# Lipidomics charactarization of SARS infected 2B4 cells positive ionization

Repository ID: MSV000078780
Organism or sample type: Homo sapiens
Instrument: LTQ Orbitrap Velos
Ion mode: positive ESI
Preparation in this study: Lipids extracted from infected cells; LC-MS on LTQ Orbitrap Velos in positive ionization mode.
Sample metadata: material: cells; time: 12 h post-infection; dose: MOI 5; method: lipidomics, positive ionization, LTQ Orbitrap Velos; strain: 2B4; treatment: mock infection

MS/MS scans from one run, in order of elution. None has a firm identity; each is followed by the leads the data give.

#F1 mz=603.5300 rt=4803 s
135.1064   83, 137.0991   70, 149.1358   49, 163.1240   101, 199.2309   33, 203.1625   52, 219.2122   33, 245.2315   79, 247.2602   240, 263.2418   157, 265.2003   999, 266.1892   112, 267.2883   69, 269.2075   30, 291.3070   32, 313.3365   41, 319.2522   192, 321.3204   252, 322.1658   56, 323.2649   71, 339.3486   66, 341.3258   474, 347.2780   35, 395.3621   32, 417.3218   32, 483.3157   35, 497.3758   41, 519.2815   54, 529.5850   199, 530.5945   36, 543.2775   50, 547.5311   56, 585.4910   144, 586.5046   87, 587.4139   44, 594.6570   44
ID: Ion formula probably C39H71O4+. This scan alone may not settle the call. Some main peaks are unassigned, so the spectrum may be mixed.

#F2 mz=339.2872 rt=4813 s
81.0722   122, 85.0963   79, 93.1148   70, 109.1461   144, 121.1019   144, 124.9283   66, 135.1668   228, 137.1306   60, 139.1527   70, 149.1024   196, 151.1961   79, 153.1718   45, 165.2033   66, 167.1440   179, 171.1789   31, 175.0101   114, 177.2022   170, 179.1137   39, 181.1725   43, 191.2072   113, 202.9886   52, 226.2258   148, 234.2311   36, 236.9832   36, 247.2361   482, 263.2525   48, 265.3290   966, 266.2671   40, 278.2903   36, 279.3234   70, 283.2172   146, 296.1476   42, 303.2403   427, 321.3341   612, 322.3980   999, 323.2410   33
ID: Ion formula C21H39O3+; adduct and structure open. This scan alone may not settle the call. Some main peaks are unassigned, so the spectrum may be mixed.

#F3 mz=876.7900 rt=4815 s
549.5863   24, 575.5784   44 (C39H75O2+), 577.5375   999, 578.4880   24, 579.5687   35, 603.5570   447 (C36H75O6+), 605.6194   72 (C41H81O2+), 859.8115   129
ID: Ion formula probably C55H106NO6+.

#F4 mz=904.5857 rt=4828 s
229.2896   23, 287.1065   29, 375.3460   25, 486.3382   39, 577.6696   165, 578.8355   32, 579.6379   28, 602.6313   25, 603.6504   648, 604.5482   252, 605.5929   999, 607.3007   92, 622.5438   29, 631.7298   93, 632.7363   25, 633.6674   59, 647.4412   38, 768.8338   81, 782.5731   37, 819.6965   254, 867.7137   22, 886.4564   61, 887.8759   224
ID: Ion formula probably C47H87NO13P+. This scan alone may not settle the call.

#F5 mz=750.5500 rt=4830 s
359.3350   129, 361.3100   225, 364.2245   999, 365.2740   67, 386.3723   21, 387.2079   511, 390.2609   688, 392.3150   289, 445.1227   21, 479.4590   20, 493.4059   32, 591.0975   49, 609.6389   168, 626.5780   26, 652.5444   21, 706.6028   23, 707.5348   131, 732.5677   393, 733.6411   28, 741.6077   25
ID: Tentative formulas, best first: C43H76NO9+ 0.13.

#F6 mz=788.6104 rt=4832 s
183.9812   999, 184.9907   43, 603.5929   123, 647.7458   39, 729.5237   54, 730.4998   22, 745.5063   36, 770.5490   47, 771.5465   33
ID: Ion formula probably C44H87NO8P+. This scan alone may not settle the call.

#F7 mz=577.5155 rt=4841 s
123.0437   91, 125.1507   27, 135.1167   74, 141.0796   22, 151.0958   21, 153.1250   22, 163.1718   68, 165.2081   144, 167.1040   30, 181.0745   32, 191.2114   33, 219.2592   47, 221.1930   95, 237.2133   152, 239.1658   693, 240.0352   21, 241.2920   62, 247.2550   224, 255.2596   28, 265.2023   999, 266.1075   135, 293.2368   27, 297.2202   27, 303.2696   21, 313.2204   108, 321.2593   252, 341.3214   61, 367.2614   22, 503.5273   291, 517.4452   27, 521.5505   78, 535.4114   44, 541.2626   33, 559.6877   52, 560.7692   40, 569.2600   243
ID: Ion formula probably C37H69O4+. This scan alone may not settle the call.

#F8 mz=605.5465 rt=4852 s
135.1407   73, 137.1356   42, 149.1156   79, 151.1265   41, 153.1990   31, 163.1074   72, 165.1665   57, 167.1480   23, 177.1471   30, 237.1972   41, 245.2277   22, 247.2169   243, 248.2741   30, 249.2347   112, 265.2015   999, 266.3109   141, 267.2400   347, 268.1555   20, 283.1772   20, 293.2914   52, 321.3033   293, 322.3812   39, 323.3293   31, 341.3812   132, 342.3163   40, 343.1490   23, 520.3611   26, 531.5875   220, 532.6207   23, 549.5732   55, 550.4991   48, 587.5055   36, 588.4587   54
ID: Ion formula probably C39H73O4+. This scan alone may not settle the call.

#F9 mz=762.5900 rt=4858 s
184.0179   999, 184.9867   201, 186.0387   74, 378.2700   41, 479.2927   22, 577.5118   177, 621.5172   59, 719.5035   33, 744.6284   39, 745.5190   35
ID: Ion formula probably C42H85NO8P+. This scan alone may not settle the call. Some main peaks are unassigned, so the spectrum may be mixed.

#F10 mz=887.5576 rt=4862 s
265.0840   32, 282.9634   542, 284.0667   22, 341.2731   30, 343.3113   41, 413.4174   23, 603.3143   45 (C26H52O13P+), 605.5518   229 (C39H73O4+), 627.5352   999 (C41H71O4+), 628.5474   40, 645.6068   25, 869.5439   27, 870.9391   22
ID: Likely formula C47H83O13P ([M+H]+, ion C47H84O13P+). This scan alone may not settle the call.

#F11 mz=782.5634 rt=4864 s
184.0636   149, 509.5634   69 (C35H73O+), 523.5268   86 (C38H67+), 537.6171   68, 599.5522   172, 641.6468   27, 723.5336   999 (C42H76O7P+ (C2H5NO lost)), 724.5527   143 (C42H79NO6P+ (C2H2O2 lost))
ID: A weak lead: PC 36:4, C44H80NO8P, [M+H]+. This scan alone may not settle the call.

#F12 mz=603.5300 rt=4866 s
135.0358   60, 149.1076   31, 151.1484   54 (C11H19+), 161.1980   32, 163.1385   45, 165.2000   36, 177.0991   70, 179.2149   34, 217.2690   27, 235.0905   26, 237.2601   26, 245.2973   57, 249.3021   56, 251.2082   29, 263.2094   177, 265.2161   999 (C17H29O2+), 266.3085   74, 267.2302   80 (C17H31O2+), 269.2833   48 (C18H37O+), 276.3038   28, 277.3034   35, 301.6828   24, 319.2809   279 (C18H39O4+), 321.2780   212 (C21H37O2+), 323.3158   26, 339.2949   89, 341.3267   339, 347.3109   31, 361.3982   28, 519.3430   27, 529.5724   145, 530.3901   77, 547.5502   58, 567.6161   47, 585.4644   105, 586.4720   109
ID: Ion formula probably C39H71O4+. This scan alone may not settle the call.

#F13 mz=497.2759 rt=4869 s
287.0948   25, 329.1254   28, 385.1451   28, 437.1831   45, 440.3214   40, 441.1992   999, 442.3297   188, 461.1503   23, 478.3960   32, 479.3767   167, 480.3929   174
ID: Ion formula C28H43NaO4P+; adduct and structure open. Another ion of the same compound would help confirm this. Some main peaks are unassigned, so the spectrum may be mixed.

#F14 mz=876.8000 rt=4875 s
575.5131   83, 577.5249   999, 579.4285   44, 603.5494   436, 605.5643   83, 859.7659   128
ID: Ion formula probably C55H106NO6+. This scan alone may not settle the call.

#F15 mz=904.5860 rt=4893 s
286.9610   39, 351.3281   34, 551.6197   41, 577.5650   152 (C42H73+), 579.6738   21, 583.4869   27, 603.5351   659 (C39H71O4+), 604.5752   101, 605.6028   999 (C44H77+), 606.3503   21, 607.4362   41, 619.7084   26, 622.6185   42, 631.6776   229 (C44H87O+), 635.7446   21, 646.8038   25, 648.4540   75 (C34H67NO8P+), 659.6892   42, 662.7228   48, 693.5658   24, 702.1336   49, 768.7184   140, 773.7190   49, 782.6943   47, 784.5337   29, 817.5068   48, 819.5383   266 (C43H80O12P+ (C4H7NO lost)), 820.3337   45, 822.7328   37, 862.2079   21, 867.7458   27, 886.7543   71, 887.8038   434, 888.8657   24
ID: A weak lead: PI 38:4, C47H83O13P, [M+NH4]+. This scan alone may not settle the call.

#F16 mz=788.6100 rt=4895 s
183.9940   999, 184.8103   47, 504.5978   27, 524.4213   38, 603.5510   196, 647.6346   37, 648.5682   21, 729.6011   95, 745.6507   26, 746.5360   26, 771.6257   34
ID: A weak lead: PC 36:1, C44H86NO8P, [M+H]+. This scan alone may not settle the call.
